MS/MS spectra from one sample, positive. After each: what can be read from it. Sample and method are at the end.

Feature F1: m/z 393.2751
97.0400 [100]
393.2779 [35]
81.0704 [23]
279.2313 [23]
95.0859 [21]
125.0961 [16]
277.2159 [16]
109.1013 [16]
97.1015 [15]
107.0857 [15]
Candidate ion formulas, none certain: C22H37N2O4+ (score 0.90, explains 87%). If right, neutral C22H36N2O4, [M+H]+. Assuming C22H37N2O4+: main product ions: 279.2313 C18H31O2+, 277.2159 C18H29O2+, 125.0961 C8H13O+, 109.1013 C8H13+, 107.0857 C8H11+, 97.1015 C7H13+, 97.0400 C4H5N2O+, 95.0859 C7H11+, 81.0704 C6H9+. Retention 3.8 min.

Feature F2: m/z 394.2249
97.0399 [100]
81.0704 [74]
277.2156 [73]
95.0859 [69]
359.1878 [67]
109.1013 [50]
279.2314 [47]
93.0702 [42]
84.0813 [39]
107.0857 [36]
The ion is C18H36NO6S+. Retention 3.8 min.
Assigned peaks: 81.0704: C6H9+; 93.0702: C7H9+; 95.0859: C7H11+; 107.0857: C8H11+; 109.1013: C8H13+; 359.1878: C18H31O5S+ (loss of H2O + NH3)

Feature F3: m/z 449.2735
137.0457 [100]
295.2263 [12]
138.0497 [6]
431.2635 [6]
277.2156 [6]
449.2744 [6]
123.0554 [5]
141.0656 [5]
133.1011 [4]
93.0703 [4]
Candidate ion formulas, none certain: C23H37N4O5+ (score 0.11, explains 88%). Retention 3.8 min.

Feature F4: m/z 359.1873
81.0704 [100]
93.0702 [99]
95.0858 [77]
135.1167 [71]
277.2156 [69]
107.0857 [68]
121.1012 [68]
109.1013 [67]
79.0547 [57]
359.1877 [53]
By mass alone: 135.1167 C10H15+, 121.1012 C9H13+, 109.1013 C8H13+, 107.0857 C8H11+, 95.0858 C7H11+, 93.0702 C7H9+, 81.0704 C6H9+, 79.0547 C6H7+. Candidate ion formulas, none certain: C18H31O5S+ (score 0.14, explains 97%); C21H28ClN2O+ (score 0.09, explains 91%). Retention 3.8 min.

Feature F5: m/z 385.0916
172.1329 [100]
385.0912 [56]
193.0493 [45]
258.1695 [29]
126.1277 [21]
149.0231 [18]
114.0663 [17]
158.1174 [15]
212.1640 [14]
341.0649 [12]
The ion is C20H17O8+. A better scan would help confirm this. Some main peaks are unassigned, so the spectrum may be mixed. Retention 3.9 min.

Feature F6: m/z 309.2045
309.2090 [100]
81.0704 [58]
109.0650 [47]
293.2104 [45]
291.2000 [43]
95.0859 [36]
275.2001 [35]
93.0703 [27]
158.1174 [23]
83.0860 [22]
By mass alone: 109.0650 C7H9O+, 95.0859 C7H11+, 93.0703 C7H9+, 83.0860 C6H11+, 81.0704 C6H9+. Retention 3.9 min.

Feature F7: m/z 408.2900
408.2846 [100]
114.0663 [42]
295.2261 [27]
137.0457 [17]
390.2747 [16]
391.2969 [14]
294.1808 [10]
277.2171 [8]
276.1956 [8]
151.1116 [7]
No confident match or formula. Retention 3.9 min.

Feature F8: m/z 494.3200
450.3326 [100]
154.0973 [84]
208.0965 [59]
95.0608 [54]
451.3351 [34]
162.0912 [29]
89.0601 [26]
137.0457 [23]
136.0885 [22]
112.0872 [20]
Neutral losses: CO2 to 450.3326. By mass alone: 154.0973 C7H12N3O+, 95.0608 C5H7N2+, 89.0601 C4H9O2+. Retention 3.9 min.

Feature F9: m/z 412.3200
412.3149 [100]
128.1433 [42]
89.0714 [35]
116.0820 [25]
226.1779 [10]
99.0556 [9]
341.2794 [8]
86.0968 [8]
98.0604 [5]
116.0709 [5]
By mass alone: 128.1433 C8H18N+, 116.0709 C5H10NO2+, 99.0556 C4H7N2O+, 98.0604 C5H8NO+, 89.0714 C3H9N2O+, 86.0968 C5H12N+. Retention 3.9 min.

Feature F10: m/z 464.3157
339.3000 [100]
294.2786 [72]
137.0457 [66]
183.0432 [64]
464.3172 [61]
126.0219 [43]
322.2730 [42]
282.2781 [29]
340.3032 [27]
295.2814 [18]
Unknown. Retention 3.9 min.

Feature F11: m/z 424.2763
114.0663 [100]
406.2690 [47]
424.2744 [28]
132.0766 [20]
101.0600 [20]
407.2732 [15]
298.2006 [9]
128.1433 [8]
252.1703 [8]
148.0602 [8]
By mass alone: 128.1433 C8H18N+, 101.0600 C5H9O2+. Retention 3.9 min.

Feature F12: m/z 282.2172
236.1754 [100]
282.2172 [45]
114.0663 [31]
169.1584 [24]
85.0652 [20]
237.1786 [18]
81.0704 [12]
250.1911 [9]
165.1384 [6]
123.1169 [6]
Neutral losses: C2H6O to 236.1754. By mass alone: 165.1384 C10H17N2+, 123.1169 C9H15+, 85.0652 C5H9O+, 81.0704 C6H9+. Candidate ion formulas, none certain: C15H28N3O2+ (score 0.32, explains 87%). Retention 4.0 min.

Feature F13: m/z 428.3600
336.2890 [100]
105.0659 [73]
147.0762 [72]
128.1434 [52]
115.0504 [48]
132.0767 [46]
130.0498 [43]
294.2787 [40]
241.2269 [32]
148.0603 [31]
By mass alone: 147.0762 C5H11N2O3+, 130.0498 C5H8NO3+, 128.1434 C8H18N+, 115.0504 C4H7N2O2+, 105.0659 C3H9N2O2+. Retention 4.0 min.

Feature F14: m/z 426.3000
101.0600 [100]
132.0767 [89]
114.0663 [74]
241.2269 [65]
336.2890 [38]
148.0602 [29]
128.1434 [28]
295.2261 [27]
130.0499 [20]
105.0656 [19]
Tentative composition C27H40NO3+. Retention 4.0 min.

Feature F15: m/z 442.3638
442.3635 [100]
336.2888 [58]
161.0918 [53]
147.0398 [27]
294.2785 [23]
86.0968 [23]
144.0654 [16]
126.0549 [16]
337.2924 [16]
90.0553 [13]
C24H48N3O4+; most likely C24H44N2O4 as [M+NH4]+. No structure assigned. Retention 4.0 min.
Assigned peaks: 86.0968: C5H12N+; 90.0553: C3H8NO2+; 126.0549: C6H8NO2+; 144.0654: C6H10NO3+; 147.0398: C4H7N2O4+; 161.0918: C6H13N2O3+; 294.2785: C19H36NO+ (loss of C5H12N2O3); 336.2888: C21H38NO2+ (loss of C3H10N2O2); 442.3635: C24H48N3O4+ (precursor)

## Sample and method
Organism or sample type: Homo sapiens
Acquired on: Q Exactive
Preparation in this study: Dry skin swabs extracted and analysed by LC-MS on a Q Exactive; injection and extraction blanks included.
Time: 16 days since placement
Material: skin swab, left hip (dry swab)
Clinical group: post rupture
Study: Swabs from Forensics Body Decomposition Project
